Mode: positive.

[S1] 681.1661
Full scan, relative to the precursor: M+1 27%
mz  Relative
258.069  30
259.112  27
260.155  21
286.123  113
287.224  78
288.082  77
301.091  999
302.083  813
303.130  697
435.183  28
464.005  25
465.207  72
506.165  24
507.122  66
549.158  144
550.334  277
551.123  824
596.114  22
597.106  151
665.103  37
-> Ion C30H33O18+, likely [M+H]+ of C30H32O18; structure open. This scan alone may not settle the call. Estimated probability 0.74. It comes off at 2925 s. Collision energy 35.
Assigned peaks: 551.123 C21H27O17+; 549.158 C26H29O13+; 303.130 C10H23O10+; 301.091 C13H17O8+

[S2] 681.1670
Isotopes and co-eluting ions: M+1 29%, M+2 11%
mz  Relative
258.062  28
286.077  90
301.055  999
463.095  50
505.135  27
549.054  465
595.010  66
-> Ion C30H33O18+, likely [M+H]+ of C30H32O18; structure open. This scan alone may not settle the call. Estimated probability 0.74. It comes off at 2919 s. Collision energy 35.
Assigned peaks: 463.095 C14H23O17+; 301.055 C12H13O9+

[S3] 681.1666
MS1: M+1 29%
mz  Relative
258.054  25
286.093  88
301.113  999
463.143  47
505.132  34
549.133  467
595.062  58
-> Ion C30H33O18+, likely [M+H]+ of C30H32O18; structure open. This scan alone may not settle the call. Estimated probability 0.74. It comes off at 2922 s. Collision energy 35.
Assigned peaks: 463.143 C19H27O13+; 301.113 C10H21O10+

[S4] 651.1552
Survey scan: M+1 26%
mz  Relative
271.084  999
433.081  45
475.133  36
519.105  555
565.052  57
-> Composition C29H31O17+; not identified further. This scan alone may not settle the call. It comes off at 2940 s. Collision energy 35.

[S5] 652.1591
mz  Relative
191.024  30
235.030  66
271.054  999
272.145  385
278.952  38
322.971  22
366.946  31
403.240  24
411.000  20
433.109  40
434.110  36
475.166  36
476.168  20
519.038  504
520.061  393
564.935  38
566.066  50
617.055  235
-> Ion C29H31O17+, likely [M+H]+ of C29H30O17; structure open. The selected precursor is its M+1 isotope peak. Estimated probability 0.77. The spectrum may be mixed. It comes off at 2942 s. Collision energy 35.

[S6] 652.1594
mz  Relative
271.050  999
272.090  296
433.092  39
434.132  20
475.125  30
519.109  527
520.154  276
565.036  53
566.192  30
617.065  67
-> Composition C29H31O17+; not identified further. The selected precursor is its M+1 isotope peak. The spectrum may be mixed. It comes off at 2939 s. Collision energy 35.

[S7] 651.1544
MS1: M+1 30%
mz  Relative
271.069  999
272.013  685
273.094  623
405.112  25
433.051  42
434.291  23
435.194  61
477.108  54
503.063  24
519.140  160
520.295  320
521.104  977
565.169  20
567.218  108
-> Composition C29H31O17+; not identified further. This scan alone may not settle the call. It comes off at 2913 s. Collision energy 35.

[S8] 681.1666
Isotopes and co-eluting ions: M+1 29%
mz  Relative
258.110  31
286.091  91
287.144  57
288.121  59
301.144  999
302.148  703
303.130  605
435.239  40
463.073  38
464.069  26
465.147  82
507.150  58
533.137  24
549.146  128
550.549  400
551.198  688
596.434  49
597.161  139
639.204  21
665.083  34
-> Composition C30H33O18+; not identified further. This scan alone may not settle the call. It comes off at 2923 s. Collision energy 35.

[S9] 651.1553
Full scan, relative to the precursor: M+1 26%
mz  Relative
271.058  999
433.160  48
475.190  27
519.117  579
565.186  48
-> Composition C29H31O17+; not identified further. This scan alone may not settle the call. It comes off at 2937 s. Collision energy 35.

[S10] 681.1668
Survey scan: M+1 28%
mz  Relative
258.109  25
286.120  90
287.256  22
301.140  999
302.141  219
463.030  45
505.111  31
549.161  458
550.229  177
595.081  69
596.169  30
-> Composition C30H33O18+; not identified further. This scan alone may not settle the call. Some main peaks are unassigned, so the spectrum may be mixed. It comes off at 2921 s. Collision energy 35.

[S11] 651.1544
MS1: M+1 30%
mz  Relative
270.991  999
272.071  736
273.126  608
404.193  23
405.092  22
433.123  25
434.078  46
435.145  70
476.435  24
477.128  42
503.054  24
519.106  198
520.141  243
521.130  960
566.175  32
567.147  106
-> Composition C29H31O17+; not identified further. This scan alone may not settle the call. It comes off at 2915 s. Collision energy 35.

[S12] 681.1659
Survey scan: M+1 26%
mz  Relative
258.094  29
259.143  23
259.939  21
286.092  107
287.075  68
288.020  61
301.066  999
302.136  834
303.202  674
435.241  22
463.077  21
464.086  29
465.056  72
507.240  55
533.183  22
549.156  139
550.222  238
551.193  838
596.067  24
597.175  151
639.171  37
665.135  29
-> Composition C30H33O18+; not identified further. This scan alone may not settle the call. It comes off at 2926 s. Collision energy 35.

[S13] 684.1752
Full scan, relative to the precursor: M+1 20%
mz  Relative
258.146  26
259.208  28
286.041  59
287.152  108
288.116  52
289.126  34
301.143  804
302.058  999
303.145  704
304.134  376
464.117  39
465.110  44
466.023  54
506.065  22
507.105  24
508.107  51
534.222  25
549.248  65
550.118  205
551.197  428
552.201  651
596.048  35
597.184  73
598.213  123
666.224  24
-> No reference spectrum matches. Ranked ion formulas (unconfirmed): C40H28F2N3O4S+ (score 0.23, explains 95%). It comes off at 2932 s. Collision energy 35.

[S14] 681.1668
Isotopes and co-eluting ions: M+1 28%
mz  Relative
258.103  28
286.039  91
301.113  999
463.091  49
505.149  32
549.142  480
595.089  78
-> Ion C30H33O18+, likely [M+H]+ of C30H32O18; structure open. This scan alone may not settle the call. Estimated probability 0.72. It comes off at 2921 s. Collision energy 35.
Assigned peaks: 549.142 C29H25O11+; 301.113 C10H21O10+

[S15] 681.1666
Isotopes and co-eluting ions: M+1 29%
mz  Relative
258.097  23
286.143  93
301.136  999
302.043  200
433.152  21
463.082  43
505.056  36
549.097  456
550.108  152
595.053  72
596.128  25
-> Composition C30H33O18+; not identified further. This scan alone may not settle the call. Some main peaks are unassigned, so the spectrum may be mixed. It comes off at 2922 s. Collision energy 35.

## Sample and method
Listed for the study as a whole: Petroselinum crispum, blank sample
Mass spectrometer: LTQ-FT (Thermo Fisher Scientific)
This injection: organism: Petroselinum crispum; treatment: greenhouse grown, 34S labeled; tissue: shoot; cultivar: Paramount
Dataset: LC-MS analysis of parsley
